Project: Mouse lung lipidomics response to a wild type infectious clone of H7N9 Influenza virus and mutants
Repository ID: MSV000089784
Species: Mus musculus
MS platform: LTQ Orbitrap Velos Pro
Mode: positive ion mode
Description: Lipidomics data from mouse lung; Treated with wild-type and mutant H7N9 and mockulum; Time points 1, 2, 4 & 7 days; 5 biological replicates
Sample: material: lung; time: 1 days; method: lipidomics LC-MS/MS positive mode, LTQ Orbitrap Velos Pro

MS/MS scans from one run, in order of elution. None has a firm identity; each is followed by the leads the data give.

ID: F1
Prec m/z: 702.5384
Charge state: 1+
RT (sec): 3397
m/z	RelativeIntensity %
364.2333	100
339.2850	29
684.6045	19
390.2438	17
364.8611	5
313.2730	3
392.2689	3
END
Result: The ion is C39H77NO7P+. A better scan would help confirm this.

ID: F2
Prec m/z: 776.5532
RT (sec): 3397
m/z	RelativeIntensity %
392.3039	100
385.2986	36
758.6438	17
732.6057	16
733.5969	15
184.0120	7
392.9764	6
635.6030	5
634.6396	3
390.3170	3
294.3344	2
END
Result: The ion is C45H79NO7P+. Likely class: Glycerophospholipids. A better scan would help confirm this. Confidence 0.97.

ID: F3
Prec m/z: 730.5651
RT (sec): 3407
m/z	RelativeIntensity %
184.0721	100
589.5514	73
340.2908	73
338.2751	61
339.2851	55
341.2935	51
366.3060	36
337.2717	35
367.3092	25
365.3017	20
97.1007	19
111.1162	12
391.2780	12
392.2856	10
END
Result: By mass alone: 111.1162 C8H15+, 97.1007 C7H13+.

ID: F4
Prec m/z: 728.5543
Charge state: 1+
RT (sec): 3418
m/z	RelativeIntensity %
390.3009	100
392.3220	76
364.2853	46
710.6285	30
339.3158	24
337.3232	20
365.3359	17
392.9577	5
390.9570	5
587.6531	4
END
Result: The ion is C41H79NO7P+. A better scan would help confirm this.

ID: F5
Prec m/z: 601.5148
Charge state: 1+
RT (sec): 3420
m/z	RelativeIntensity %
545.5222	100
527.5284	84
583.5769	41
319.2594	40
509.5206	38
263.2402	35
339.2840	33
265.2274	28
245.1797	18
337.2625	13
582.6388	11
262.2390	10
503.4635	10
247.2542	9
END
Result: Best ion formula, uncertain: C39H69O4+. Some main peaks are unassigned, so the spectrum may be mixed.

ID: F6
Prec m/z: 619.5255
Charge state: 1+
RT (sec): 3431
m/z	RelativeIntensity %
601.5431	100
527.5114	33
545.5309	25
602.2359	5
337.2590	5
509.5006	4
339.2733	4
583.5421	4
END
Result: The ion is C39H71O5+. A better scan would help confirm this. Some main peaks are unassigned, so the spectrum may be mixed.

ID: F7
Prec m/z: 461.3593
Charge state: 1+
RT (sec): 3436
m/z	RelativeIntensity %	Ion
149.0224	100	C8H5O3+
258.3094	3
302.1134	3
109.1010	3
271.1926	3
255.1295	3
190.0446	3
409.6933	3
101.9850	3
116.1537	3
194.8904	3
END
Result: Best ion formula, uncertain: C29H49O4+. Likely class: Benzene and substituted derivatives. Confidence 0.74.
Candidates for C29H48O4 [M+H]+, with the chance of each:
0.22 1-O-decyl 2-O-undecyl benzene-1,2-dicarboxylate, CCCCCCCCCCCOC(=O)c1ccccc1C(=O)OCCCCCCCCCC
0.10 1-O-decyl 2-O-(9-methyldecyl) benzene-1,2-dicarboxylate, CCCCCCCCCCOC(=O)c1ccccc1C(=O)OCCCCCCCCC(C)C
0.06 2-O-(8-methylnonyl) 1-O-undecyl benzene-1,2-dicarboxylate, CCCCCCCCCCCOC(=O)c1ccccc1C(=O)OCCCCCCCC(C)C
0.03 CC(C)CCCCCCCCOC(=O)c1ccccc1C(=O)OCCCCCCCC(C)C
0.59 none of these

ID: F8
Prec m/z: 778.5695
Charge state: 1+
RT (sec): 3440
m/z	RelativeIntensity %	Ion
392.2942	100	C27H38NO+
387.3041	38	C29H39+
390.3183	27
760.6124	20
637.6152	15	C44H79NO+•
389.3373	10
418.3095	7	C29H40NO+
393.2844	6
734.5852	3
364.2426	2
394.2692	2
END
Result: Best ion formula, uncertain: C45H81NO7P+. Confidence 0.59.

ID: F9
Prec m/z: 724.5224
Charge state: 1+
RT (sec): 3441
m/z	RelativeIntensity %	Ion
120.9655	100
164.0072	78	C2H8NNaO4P+
184.0720	47
279.2663	43	C19H35O+
95.0851	35	C7H11+
266.2824	33	C18H36N+
121.1005	31	C9H13+
511.2570	27
441.2349	23	C21H39NaO6P+
109.1006	21	C8H13+
186.0765	19
185.0758	19
135.1160	19	C10H15+
146.9807	17	C2H5NaO4P+
END
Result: The ion is C39H76NNaO7P+. Likely class: Glycerophospholipids. Confidence 0.95.

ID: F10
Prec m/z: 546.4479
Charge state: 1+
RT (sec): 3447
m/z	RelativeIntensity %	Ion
100.1116	100	C6H14N+
184.0722	4
133.0849	3
265.8820	3
146.9810	3
123.0806	3
292.1646	2
176.9960	2
421.3640	2
92.1269	2
106.8951	2
380.0389	2
END
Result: Best ion formula, uncertain: C34H60NO4+. Confidence 0.64.

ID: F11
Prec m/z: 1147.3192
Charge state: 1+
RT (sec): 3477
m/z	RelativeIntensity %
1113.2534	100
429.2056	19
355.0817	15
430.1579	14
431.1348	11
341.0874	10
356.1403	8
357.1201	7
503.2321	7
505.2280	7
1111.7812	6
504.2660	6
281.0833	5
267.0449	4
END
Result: Best ion formula, uncertain: C54H60NaO26+. Some main peaks are unassigned, so the spectrum may be mixed.

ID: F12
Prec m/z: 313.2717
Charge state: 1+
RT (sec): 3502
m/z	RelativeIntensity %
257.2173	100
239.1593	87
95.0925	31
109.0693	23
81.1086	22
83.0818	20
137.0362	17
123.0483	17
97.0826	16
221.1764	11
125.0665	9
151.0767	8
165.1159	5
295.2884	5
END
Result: Best ion formula, uncertain: C19H37O3+. A better scan would help confirm this. Some main peaks are unassigned, so the spectrum may be mixed.

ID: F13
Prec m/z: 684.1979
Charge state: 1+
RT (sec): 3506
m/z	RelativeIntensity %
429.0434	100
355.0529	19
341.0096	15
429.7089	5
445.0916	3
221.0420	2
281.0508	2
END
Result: Likely siloxane background ion. A better scan would help confirm this. Confidence 0.93.

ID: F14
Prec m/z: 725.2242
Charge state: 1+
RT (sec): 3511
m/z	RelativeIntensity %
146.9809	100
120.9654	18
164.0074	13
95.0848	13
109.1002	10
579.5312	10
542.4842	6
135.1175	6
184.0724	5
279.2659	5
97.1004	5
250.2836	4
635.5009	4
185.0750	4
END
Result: By mass alone: 109.1002 C8H13+, 97.1004 C7H13+, 95.0848 C7H11+.

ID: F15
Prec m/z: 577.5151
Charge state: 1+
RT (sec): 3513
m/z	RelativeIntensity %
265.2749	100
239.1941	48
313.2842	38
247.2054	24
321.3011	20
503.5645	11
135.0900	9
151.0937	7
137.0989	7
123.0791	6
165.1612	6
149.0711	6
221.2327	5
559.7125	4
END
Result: The ion is C37H69O4+. A better scan would help confirm this.
